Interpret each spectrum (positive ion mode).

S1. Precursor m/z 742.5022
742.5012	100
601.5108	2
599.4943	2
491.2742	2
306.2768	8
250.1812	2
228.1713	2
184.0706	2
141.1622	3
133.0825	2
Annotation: Unassigned. tR 636 s.

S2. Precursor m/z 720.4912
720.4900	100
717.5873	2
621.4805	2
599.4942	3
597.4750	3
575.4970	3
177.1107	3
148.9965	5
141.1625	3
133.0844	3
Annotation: Tentative composition C37H70NO12+. This spectrum alone may not be enough to confirm it. tR 638 s.
Fragment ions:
720.4900 C37H70NO12+ (precursor)
599.4942 C35H67O7+ loss of C2H3NO5
597.4750 C35H65O7+ loss of C2H5NO5
141.1625 C10H21+

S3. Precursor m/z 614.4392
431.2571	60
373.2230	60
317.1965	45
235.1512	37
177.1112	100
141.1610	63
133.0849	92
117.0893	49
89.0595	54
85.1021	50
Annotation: By mass alone: 89.0595 C4H9O2+, 85.1021 C6H13+. Often a marker: 89.0595 (polyethylene glycol unit); isomers are possible. tR 640 s.

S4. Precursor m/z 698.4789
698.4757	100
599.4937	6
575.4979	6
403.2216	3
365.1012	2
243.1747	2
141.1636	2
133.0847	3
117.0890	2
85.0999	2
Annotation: By mass alone: 141.1636 C10H21+, 85.0999 C6H13+. tR 641 s.

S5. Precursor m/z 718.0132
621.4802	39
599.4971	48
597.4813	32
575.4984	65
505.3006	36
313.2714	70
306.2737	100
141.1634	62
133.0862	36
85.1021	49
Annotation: By mass alone: 141.1634 C10H21+, 85.1021 C6H13+. tR 643 s.

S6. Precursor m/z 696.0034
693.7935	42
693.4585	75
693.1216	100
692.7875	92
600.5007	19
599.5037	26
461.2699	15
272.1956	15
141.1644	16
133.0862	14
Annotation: By mass alone: 141.1644 C10H21+. tR 644 s.

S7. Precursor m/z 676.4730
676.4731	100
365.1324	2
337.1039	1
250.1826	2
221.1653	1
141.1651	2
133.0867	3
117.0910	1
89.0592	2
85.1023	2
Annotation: By mass alone: 141.1651 C10H21+, 89.0592 C4H9O2+, 85.1023 C6H13+. Often a marker: 89.0592 (polyethylene glycol unit); isomers are possible. tR 646 s.

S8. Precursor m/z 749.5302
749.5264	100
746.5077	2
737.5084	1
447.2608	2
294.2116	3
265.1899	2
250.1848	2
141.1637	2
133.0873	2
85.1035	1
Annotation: By mass alone: 141.1637 C10H21+. tR 650 s.

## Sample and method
Source given for the study: food metagenome
Mass spectrometer: maXis
Preparation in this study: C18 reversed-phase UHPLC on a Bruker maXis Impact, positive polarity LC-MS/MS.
Study design: A test dataset of diverse food samples (plant, meat, dairy, fish, processed foods) analysed by untargeted LC-MS/MS for a food ontology and metabolomics workshop. Each run is a different food item; no experimental intervention is designed.
Setting: food
Method: maXis Impact C18 RP-UHPLC positive mode
Material: home made stuffed peppers (cumin, salt, pepper, creamcheese, chedar cheese, mozerella cheese, bacon, jalipino peppers)
Project: GFOP CMI workshop test data
